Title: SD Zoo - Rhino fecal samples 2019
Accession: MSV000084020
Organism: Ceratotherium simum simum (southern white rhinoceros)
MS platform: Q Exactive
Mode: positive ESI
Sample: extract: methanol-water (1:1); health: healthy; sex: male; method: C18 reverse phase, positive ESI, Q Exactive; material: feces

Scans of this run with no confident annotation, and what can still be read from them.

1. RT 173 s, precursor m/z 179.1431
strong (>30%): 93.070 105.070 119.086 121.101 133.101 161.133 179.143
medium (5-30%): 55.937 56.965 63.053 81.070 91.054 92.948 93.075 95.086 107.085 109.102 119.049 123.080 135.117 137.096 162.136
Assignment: C12H19O+; most likely C12H18O as [M+H]+. No structure assigned.
Peak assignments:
- 81.070 = C6H9+ (C6H10O lost)
- 91.054 = C7H7+ (C5H12O lost)
- 93.070 = C7H9+ (C5H10O lost)
- 95.086 = C7H11+ (C5H8O lost)
- 105.070 = C8H9+ (C4H10O lost)
- 107.085 = C8H11+ (C4H8O lost)
- 109.102 = C8H13+ (C4H6O lost)
- 119.086 = C9H11+ (C3H8O lost)
- 121.101 = C9H13+ (C3H6O lost)
- 123.080 = C8H11O+ (C4H8 lost)
- 133.101 = C10H13+ (C2H6O lost)
- 135.117 = C10H15+ (C2H4O lost)
- 137.096 = C9H13O+ (C3H6 lost)
- 161.133 = C12H17+ (H2O lost)
- 179.143 = C12H19O+ precursor

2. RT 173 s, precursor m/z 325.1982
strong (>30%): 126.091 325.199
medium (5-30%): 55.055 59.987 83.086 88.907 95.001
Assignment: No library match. No formula scored well. Low-mass fragments fit 126.091 C7H12NO+, 83.086 C6H11+, 55.055 C4H7+.

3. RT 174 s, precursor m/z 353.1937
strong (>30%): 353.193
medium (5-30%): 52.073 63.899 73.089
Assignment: Ion formula probably C17H30NaO6+. This scan alone may not settle the call.
